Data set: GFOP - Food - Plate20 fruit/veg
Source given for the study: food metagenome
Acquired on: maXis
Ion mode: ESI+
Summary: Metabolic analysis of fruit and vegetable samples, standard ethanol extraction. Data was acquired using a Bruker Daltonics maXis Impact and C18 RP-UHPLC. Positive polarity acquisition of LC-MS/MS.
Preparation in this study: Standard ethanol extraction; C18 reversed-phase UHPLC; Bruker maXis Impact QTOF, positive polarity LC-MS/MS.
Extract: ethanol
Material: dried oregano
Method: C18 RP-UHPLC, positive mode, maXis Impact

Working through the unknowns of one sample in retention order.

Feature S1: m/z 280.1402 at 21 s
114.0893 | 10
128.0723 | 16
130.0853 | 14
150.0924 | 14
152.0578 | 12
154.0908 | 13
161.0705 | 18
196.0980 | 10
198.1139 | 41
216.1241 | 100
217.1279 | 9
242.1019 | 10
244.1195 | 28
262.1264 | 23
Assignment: Precursor loses 2 H2O to 244.1195, CH2O2 + H2O to 216.1241. Formula candidates: C11H22NO7+ 0.86. If right, neutral C11H21NO7, [M+H]+. Assuming C11H22NO7+: peaks explained: 244.1195 C11H18NO5+, 216.1241 C10H18NO4+, 198.1139 C10H16NO3+, 196.0980 C10H14NO3+, 150.0924 C9H12NO+. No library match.

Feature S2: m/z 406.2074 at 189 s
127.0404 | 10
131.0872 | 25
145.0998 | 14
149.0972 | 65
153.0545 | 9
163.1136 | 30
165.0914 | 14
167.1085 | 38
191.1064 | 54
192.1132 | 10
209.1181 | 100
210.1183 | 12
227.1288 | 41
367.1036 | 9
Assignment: Likely 12:4+3O fatty acyl hexoside, O=C(O)CC1CCC(=O)C1CC=CCCOC1OC(CO)C(O)C(O)C1O or a close isomer (C18H28O9, [M+NH4]+). Likely class: Fatty Acyls. Estimated probability 0.71.
Possible structures for C18H28O9 [M+NH4]+ (probability): 12:4+3O fatty acyl hexoside, O=C(O)CC1CCC(=O)C1CC=CCCOC1OC(CO)C(O)C(O)C1O, p=11% | CC=CC(CC1C(=O)CCC1CC(=O)O)OC1OC(CO)C(O)C(O)C1O, p=6% | beta-Glucopyranosyl-11-hydroxyjasmonic acid, CC(C=CCC1C(=O)CCC1CC(=O)O)OC1OC(CO)C(O)C(O)C1O, p=4% | O=C(O)CC1CCC(=O)C1CC=CCCOC1C(CO)OC(O)C(O)C1O, p=3% | not listed, p=76%
Annotated peaks: 127.0404 = C6H7O3+ | 149.0972 = C10H13O+ | 153.0545 = C8H9O3+ | 165.0914 = C10H13O2+ | 191.1064 = C12H15O2+ | 209.1181 = C12H17O3+ (loss of C6H15NO6) | 227.1288 = C12H19O4+ (loss of C6H13NO5)

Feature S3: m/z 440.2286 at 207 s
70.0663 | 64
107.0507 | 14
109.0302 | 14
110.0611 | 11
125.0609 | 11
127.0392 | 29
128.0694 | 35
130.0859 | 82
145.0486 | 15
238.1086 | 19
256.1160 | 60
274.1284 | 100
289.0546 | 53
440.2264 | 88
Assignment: Low-mass fragments fit 125.0609 C7H9O2+, 110.0611 C6H8NO+. No formula scored well. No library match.

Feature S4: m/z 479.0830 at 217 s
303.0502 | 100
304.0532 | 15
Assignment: [M+H]+ of C21H18O13; a weak lead is Quercetin-3-O-glucuronide, O=C(O)C1OC(Oc2c(-c3ccc(O)c(O)c3)oc3cc(O)cc(O)c3c2=O)C(O)C(O)C1O or something close to it. Likely class: Flavonoids. Estimated probability 0.57.
Possible structures for C21H18O13 [M+H]+ (probability): Quercetin-3-O-glucuronide, O=C(O)C1OC(Oc2c(-c3ccc(O)c(O)c3)oc3cc(O)cc(O)c3c2=O)C(O)C(O)C1O, p=10% | Quercetin 7-glucuronide, O=C(O)C1OC(Oc2cc(O)c3c(=O)c(O)c(-c4ccc(O)c(O)c4)oc3c2)C(O)C(O)C1O, p=4% | not listed, p=86%
Annotated peaks: 303.0502 = C15H11O7+ (loss of C6H8O6)

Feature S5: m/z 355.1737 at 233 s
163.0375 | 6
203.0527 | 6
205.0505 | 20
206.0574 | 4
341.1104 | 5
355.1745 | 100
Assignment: No formula scored well. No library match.

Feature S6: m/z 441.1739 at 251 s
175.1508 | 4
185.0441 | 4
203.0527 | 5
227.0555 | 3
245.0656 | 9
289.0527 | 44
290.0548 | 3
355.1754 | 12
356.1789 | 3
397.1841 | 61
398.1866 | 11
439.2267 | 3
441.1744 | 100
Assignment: C19H30NaO10+; most likely C19H30O10 as [M+Na]+. No structure assigned. Estimated probability 0.89.
Annotated peaks: 185.0441 = C8H9O5+ | 203.0527 = C6H12NaO6+ | 227.0555 = C10H11O6+ | 245.0656 = C10H13O7+ (loss of C9H17NaO3) | 289.0527 = C9H14NaO9+ (loss of C10H16O) | 397.1841 = C18H30NaO8+ (loss of CO2) | 441.1744 = C19H30NaO10+ precursor

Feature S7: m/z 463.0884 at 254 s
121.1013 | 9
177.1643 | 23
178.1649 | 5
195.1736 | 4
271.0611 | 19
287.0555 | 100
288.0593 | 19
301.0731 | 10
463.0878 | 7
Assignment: Likely Luteolin 7-glucuronide, O=C(O)C1OC(Oc2cc(O)c3c(=O)cc(-c4ccc(O)c(O)c4)oc3c2)C(O)C(O)C1O or a close isomer (C21H18O12, [M+H]+). Likely class: Flavonoids. Estimated probability 0.74.
Possible structures (probability): Scutellarein-7-glucuronide, O=C(O)C1OC(Oc2cc3oc(-c4ccc(O)cc4)cc(=O)c3c(O)c2O)C(O)C(O)C1O as [M+H]+, p=30% | O=C(O)C1OC(Oc2cc3c(O)cc(O)cc3[o+]c2-c2ccc(O)c(O)c2)C(O)C(O)C1O as [M]+, p=4% | Luteolin 7-glucuronide, O=C(O)C1OC(Oc2cc(O)c3c(=O)cc(-c4ccc(O)c(O)c4)oc3c2)C(O)C(O)C1O as [M+H]+, p=4% | Isoscutellarein 8-o-glucuronide, O=C(O)C1OC(Oc2c(O)cc(O)c3c(=O)cc(-c4ccc(O)cc4)oc23)C(O)C(O)C1O as [M+H]+, p=3% | not listed, p=59%
Annotated peaks: 121.1013 = C9H13+ | 271.0611 = C15H11O5+ (loss of C6H8O7) | 287.0555 = C15H11O6+ (loss of C6H8O6) | 301.0731 = C16H13O6+ (loss of C5H6O6) | 463.0878 = C21H19O12+ precursor

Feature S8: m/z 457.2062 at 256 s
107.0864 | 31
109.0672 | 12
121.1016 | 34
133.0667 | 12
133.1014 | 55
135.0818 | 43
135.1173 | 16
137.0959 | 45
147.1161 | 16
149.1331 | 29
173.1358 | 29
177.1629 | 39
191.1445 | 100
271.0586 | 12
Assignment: C22H33O10+; most likely C22H32O10 as [M+H]+. No structure assigned. Estimated probability 0.78.
Possible structures for C22H32O10 [M+H]+ (probability): CC1=CC(=O)CC(C)(C)C1C=CC(C)OC1OC(COC(=O)CC(=O)O)C(O)C(O)C1O (in silico), p=22% | not listed, p=78%
Annotated peaks: 107.0864 = C8H11+ | 121.1016 = C9H13+ | 133.1014 = C10H13+ | 135.0818 = C9H11O+ | 135.1173 = C10H15+ | 137.0959 = C9H13O+ | 149.1331 = C11H17+ | 191.1445 = C13H19O+
